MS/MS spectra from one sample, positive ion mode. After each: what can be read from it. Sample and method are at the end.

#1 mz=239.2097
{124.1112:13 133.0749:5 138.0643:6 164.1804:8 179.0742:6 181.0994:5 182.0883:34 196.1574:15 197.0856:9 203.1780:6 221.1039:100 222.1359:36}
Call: The ion is C14H27N2O+. A better scan would help confirm this. Some main peaks are unassigned, so the spectrum may be mixed. RT = 672 s

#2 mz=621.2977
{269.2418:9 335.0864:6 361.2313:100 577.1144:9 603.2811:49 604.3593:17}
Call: Best ion formula, uncertain: C34H46NaO9+. (p = 0.52). RT = 697 s.
Peaks: 335.0864: C18H16NaO5+ | 361.2313: C20H34NaO4+

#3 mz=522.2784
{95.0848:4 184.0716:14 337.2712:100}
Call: A weak lead: LPS 18:2, C24H44NO9P, [M+H]+. (p = 0.56). RT = 708 s.
Peaks: 95.0848: C7H11+ | 184.0716: C5H15NO4P+ | 337.2712: C21H37O3+

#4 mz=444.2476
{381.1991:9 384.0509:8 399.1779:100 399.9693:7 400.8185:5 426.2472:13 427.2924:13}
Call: Tentative formulas, best first: C22H39NO6P+ (score 0.10, explains 34%). RT = 712 s

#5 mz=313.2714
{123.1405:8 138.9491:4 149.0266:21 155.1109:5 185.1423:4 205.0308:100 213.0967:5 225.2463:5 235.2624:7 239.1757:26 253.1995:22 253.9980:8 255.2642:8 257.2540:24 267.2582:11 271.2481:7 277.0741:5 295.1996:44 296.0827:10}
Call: Best ion formula, uncertain: C19H37O3+. A better scan would help confirm this. Some main peaks are unassigned, so the spectrum may be mixed. RT = 714 s

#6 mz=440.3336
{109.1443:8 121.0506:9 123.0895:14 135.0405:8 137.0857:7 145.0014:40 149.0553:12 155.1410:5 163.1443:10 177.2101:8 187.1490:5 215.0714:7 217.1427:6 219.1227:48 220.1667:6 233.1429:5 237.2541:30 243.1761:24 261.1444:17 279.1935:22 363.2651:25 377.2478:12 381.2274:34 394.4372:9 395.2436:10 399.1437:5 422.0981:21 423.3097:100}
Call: Best ion formula, uncertain: C25H46NO5+. RT = 719 s

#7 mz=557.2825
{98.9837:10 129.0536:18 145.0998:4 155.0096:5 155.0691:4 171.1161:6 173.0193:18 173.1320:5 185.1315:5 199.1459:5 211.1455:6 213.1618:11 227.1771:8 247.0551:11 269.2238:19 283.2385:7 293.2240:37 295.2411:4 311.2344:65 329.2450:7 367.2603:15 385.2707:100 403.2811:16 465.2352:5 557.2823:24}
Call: Likely the lipid LPG 22:6 (C28H45O9P, [M+H]+). (p = 0.85). RT = 720 s.
Peaks: 98.9837: H4O4P+ | 129.0536: C6H9O3+ | 145.0998: C11H13+ | 155.0096: C3H8O5P+ | 155.0691: C8H11O3+ | 171.1161: C13H15+ | 173.0193: C3H10O6P+ | 173.1320: C13H17+ | 185.1315: C14H17+ | 199.1459: C15H19+ | 213.1618: C16H21+ | 227.1771: C17H23+ | 247.0551: C6H16O8P+ | 269.2238: C20H29+ | 293.2240: C22H29+ | 295.2411: C22H31+ | 311.2344: C22H31O+ | 329.2450: C22H33O2+ | 367.2603: C25H35O2+ | 385.2707: C25H37O3+ | 403.2811: C25H39O4+ | 465.2352: C25H38O6P+ (C3H8O3 lost) | 557.2823: C28H46O9P+ (precursor)

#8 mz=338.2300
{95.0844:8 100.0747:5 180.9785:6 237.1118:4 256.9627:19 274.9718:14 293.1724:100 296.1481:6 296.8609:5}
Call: Tentative formulas, best first: C19H32NO4+ (score 0.52, explains 39%). If C19H32NO4+: fragments: 293.1724 C17H25O4+, 100.0747 C5H10NO+, 95.0844 C7H11+. Neutral losses: C2H7N to 293.1724. RT = 731 s

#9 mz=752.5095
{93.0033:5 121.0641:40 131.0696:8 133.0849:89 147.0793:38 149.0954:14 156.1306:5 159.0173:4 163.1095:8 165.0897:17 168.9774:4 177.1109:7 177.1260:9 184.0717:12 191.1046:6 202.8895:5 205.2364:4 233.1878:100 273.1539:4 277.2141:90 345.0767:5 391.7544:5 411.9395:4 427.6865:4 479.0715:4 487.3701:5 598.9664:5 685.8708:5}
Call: [M+NH4]+ of C38H70O13; a weak lead is CC(C)(C)CC(C)(C)c1ccc(OCCOCCOCCOCCOCCOCCOCCOCCOCCOCCOCCOCCO)cc1 or something close to it. (p = 0.51). RT = 747 s.
Ranked candidates for C38H70O13 [M+NH4]+: CC(C)(C)CC(C)(C)c1ccc(OCCOCCOCCOCCOCCOCCOCCOCCOCCOCCOCCOCCO)cc1, p=0.42 | CCCCCCCCc1ccc(OCCOCCOCCOCCOCCOCCOCCOCCOCCOCCOCCOCCO)cc1, p=0.17 | none of these, p=0.41
Peaks: 121.0641: C8H9O+ | 131.0696: C6H11O3+ | 133.0849: C6H13O3+ | 147.0793: C10H11O+ | 149.0954: C10H13O+ | 165.0897: C10H13O2+ | 177.1109: C8H17O4+ | 177.1260: C12H17O+ | 184.0717: C9H12O4+• | 191.1046: C12H15O2+ | 233.1878: C16H25O+ | 277.2141: C18H29O2+

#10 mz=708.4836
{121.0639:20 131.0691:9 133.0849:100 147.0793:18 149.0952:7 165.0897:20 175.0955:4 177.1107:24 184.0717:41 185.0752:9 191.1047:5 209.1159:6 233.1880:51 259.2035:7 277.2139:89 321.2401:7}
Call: Tentative formulas, best first: C36H70NO12+ (score 0.63, explains 91%). The first would be C36H66O12 as [M+NH4]+. If C36H70NO12+: main product ions: 321.2401 C20H33O3+, 277.2139 C18H29O2+, 259.2035 C18H27O+, 233.1880 C16H25O+, 209.1159 C12H17O3+, 191.1047 C12H15O2+, 177.1107 C8H17O4+, 175.0955 C8H15O4+, 165.0897 C10H13O2+, 149.0952 C10H13O+, 147.0793 C10H11O+, 133.0849 C6H13O3+, 131.0691 C6H11O3+, 121.0639 C8H9O+. RT = 752 s

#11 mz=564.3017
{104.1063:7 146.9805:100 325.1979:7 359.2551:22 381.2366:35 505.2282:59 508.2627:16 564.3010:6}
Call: Likely the lipid LPC 20:5 (C28H48NO7P, [M+Na]+). (p = 0.81). RT = 753 s.
Peaks: 104.1063: C5H14NO+ | 146.9805: C2H5NaO4P+ | 359.2551: C23H35O3+ | 505.2282: C25H39NaO7P+ (C3H9N lost) | 564.3010: C28H48NNaO7P+ (precursor)

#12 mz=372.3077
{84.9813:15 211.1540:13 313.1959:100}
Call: Best ion formula, uncertain: C21H42NO4+. Some main peaks are unassigned, so the spectrum may be mixed. RT = 775 s

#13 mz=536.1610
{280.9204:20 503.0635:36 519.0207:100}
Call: Likely siloxane background ion. A better scan would help confirm this. (p = 0.93). RT = 792 s

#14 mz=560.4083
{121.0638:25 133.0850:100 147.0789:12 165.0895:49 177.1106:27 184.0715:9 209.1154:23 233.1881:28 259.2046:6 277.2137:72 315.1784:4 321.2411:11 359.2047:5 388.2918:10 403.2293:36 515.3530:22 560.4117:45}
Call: [M+NH4]+ of C30H54O8; best candidate, uncertain: CCOCCOCCOCCOCCOCCOCCOCCOc1ccc(C(C)(C)CC(C)(C)C)cc1. (p = 0.50). RT = 798 s.
Ranked candidates for C30H54O8 [M+NH4]+: CCOCCOCCOCCOCCOCCOCCOCCOc1ccc(C(C)(C)CC(C)(C)C)cc1, p=0.50 | none of these, p=0.50
Peaks: 121.0638: C8H9O+ | 147.0789: C10H11O+ | 165.0895: C10H13O2+ | 209.1154: C12H17O3+ | 233.1881: C16H25O+ | 259.2046: C18H27O+ | 277.2137: C18H29O2+ | 315.1784: C16H27O6+ | 359.2047: C18H31O7+ | 403.2293: C20H35O8+ | 515.3530: C28H51O8+ (C2H7N lost) | 560.4117: C30H58NO8+ (precursor)

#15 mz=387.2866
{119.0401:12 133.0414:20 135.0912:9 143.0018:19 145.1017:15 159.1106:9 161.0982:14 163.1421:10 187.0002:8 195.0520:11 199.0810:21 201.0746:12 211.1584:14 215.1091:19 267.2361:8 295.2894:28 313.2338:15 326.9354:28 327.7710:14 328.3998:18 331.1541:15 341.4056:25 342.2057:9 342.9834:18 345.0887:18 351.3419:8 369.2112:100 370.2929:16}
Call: The ion is C25H39O3+. A better scan would help confirm this. Some main peaks are unassigned, so the spectrum may be mixed. RT = 801 s

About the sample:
Species: Mus musculus
Study design: Lipidomics of mouse lungs during normal postnatal development, comparing post-natal day 7, day 14 and adult animals. Lipid fractions from a modified Folch extraction were analysed by LC-MS/MS.
Material: lung
Strain: C57BL/6J
Method: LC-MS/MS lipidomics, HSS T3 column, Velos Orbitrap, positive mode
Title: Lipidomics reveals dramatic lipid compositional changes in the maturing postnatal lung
